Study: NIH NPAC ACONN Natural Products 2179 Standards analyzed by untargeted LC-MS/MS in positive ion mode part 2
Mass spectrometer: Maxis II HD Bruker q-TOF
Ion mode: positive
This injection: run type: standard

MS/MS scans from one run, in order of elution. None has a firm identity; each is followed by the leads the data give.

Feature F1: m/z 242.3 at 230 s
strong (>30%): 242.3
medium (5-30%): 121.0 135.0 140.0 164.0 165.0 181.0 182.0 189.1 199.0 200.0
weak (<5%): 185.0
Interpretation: Best ion formula, uncertain: C16H36N+.

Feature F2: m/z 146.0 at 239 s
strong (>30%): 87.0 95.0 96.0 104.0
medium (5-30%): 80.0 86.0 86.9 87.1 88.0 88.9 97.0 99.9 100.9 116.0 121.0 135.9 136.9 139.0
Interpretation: Reads as inorganic or metal-containing ion. This scan alone may not settle the call.

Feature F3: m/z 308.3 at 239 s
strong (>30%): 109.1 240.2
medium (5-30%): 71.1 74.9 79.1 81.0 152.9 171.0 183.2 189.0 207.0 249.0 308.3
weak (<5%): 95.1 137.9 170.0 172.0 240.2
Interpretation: Likely formula C18H33N3O ([M+H]+, ion C18H34N3O+).
Ranked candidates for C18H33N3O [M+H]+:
  CCCCCCCCCCCC(=O)NCCCn1cccn1 (in silico), p=0.16
  something else, p=0.84

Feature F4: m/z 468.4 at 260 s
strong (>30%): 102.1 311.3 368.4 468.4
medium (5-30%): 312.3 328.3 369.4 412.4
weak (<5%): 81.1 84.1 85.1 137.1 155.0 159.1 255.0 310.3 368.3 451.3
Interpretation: [M+H]+ of C29H57NO3; a weak lead is CCCCCCCCCCCCCCCCCC(=O)OCCN1C(C)(C)CC(O)CC1(C)C or something close to it. Class: Fatty Acyls.
Ranked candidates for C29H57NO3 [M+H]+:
  CCCCCCCCCCCCCCCCCC(=O)OCCN1C(C)(C)CC(O)CC1(C)C, p=0.59
  something else, p=0.41

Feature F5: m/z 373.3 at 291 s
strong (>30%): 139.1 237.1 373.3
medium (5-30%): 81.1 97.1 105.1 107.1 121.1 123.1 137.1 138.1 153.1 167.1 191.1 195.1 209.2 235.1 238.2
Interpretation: Best ion formula, uncertain: C24H37O3+.
Ranked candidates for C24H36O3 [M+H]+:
  COC1=C(C)C(=O)C2(CC=C(CCC=C(C)C)CC2C(C)C)C(=O)C1(C)C, p=0.31
  Anagestone acetate, CC(=O)OC1(C(C)=O)CCC2C3CC(C)C4=CCCCC4(C)C3CCC21C, p=0.12
  something else, p=0.57

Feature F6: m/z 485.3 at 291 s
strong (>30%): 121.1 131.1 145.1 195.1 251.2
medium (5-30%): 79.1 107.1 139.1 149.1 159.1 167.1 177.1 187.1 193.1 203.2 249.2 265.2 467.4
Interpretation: Best ion formula, uncertain: C30H45O5+.

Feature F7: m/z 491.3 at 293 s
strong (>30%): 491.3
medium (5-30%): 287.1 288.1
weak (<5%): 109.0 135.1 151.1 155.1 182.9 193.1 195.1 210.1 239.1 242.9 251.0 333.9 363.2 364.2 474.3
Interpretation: Best ion formula, uncertain: C30H44NaO4+. This ion alone may not settle the call.

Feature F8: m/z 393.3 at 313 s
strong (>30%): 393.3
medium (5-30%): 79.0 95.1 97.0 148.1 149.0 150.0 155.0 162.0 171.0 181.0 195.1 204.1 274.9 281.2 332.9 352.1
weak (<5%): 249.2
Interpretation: Ion formula C22H42NaO4+; adduct and structure open. This scan alone may not settle the call.

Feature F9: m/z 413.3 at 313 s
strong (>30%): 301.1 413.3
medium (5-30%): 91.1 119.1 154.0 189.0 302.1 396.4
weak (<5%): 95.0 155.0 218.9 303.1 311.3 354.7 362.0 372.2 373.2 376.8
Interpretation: [M+Na]+ of C24H38O4; a weak lead is Diisooctyl phthalate, CC(C)CCCCCOC(=O)c1ccccc1C(=O)OCCCCCC(C)C or something close to it.
Ranked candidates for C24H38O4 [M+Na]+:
  Dioctyl Phthalate, CCCCCCCCOC(=O)c1ccccc1C(=O)OCCCCCCCC, p=0.29
  Diisooctyl phthalate, CC(C)CCCCCOC(=O)c1ccccc1C(=O)OCCCCCC(C)C, p=0.05
  something else, p=0.66

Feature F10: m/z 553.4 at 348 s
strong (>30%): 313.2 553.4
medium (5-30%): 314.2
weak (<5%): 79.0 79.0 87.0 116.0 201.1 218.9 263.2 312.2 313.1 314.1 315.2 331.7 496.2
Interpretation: Likely formula C30H58O5S ([M+Na]+, ion C30H58NaO5S+).
Ranked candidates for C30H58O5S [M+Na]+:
  Didodecyl 3,3'-sulphinylbispropionate, CCCCCCCCCCCCOC(=O)CC[S+]([O-])CCC(=O)OCCCCCCCCCCCC, p=0.37
  something else, p=0.63

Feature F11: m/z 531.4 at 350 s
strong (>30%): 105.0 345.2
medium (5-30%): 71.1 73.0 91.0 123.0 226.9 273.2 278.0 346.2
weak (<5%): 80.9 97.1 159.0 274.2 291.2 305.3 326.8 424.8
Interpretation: [M+H]+ of C30H58O5S; a weak lead is CCCCCCCCCCCCOC(=O)CCSCCC(=O)OCCCCCCC(O)CCCCC or something close to it.
Ranked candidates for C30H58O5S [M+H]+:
  Didodecyl 3,3'-sulphinylbispropionate, CCCCCCCCCCCCOC(=O)CC[S+]([O-])CCC(=O)OCCCCCCCCCCCC, p=0.21
  CCCCCCCCCCCCOC(=O)CCSCCC(=O)OCCCCCCC(O)CCCCC, p=0.04
  something else, p=0.75

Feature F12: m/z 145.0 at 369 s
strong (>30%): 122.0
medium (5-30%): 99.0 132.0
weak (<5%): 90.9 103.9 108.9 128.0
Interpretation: Likely iron adduct ion: FeC3H7NO2+. This scan alone may not settle the call.

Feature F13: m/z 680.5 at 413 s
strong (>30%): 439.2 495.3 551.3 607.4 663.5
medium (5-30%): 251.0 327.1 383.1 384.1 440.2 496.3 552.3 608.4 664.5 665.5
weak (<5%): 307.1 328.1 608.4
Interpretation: Likely Tris(2,4-di-tert-butylphenyl)phosphate, CC(C)(C)c1ccc(OP(=O)(Oc2ccc(C(C)(C)C)cc2C(C)(C)C)Oc2ccc(C(C)(C)C)cc2C(C)(C)C)c(C(C)(C)C)c1 (C42H63O4P, [M+NH4]+).
Ranked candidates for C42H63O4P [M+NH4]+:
  Tris(2,4-di-tert-butylphenyl)phosphate, CC(C)(C)c1ccc(OP(=O)(Oc2ccc(C(C)(C)C)cc2C(C)(C)C)Oc2ccc(C(C)(C)C)cc2C(C)(C)C)c(C(C)(C)C)c1, p=0.85
  something else, p=0.15

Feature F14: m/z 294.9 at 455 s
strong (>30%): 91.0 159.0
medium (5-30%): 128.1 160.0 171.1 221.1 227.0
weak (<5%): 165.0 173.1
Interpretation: Likely salt cluster ion: C4O4F6Na3+.

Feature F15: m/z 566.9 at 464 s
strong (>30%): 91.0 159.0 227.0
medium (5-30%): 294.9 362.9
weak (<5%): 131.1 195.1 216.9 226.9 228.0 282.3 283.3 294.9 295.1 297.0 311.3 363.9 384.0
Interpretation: Reads as inorganic or metal-containing ion.

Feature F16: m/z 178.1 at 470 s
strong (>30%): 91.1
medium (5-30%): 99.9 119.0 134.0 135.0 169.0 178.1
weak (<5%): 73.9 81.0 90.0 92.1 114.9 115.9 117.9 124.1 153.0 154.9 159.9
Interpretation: Best ion formula, uncertain: C11H16NO+. This scan alone may not settle the call.

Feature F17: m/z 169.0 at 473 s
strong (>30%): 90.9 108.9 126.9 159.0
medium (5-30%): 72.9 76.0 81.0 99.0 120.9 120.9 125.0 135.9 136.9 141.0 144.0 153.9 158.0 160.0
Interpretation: Reads as inorganic or metal-containing ion. This scan alone may not settle the call.

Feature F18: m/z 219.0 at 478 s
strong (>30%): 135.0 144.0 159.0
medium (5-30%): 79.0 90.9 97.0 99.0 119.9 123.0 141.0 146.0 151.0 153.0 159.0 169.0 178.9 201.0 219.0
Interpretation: Reads as inorganic or metal-containing ion. This scan alone may not settle the call.

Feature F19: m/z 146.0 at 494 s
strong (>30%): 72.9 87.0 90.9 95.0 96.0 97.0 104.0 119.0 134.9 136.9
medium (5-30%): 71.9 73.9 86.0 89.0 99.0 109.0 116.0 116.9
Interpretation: Reads as inorganic or metal-containing ion. This scan alone may not settle the call.

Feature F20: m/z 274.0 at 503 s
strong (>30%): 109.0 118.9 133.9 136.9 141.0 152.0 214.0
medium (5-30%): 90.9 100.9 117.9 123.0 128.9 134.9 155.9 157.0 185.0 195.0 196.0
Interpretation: Reads as inorganic or metal-containing ion.

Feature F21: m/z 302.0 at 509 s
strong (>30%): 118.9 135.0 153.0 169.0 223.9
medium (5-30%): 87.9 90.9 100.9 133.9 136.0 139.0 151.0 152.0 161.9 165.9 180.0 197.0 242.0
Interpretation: Reads as inorganic or metal-containing ion.
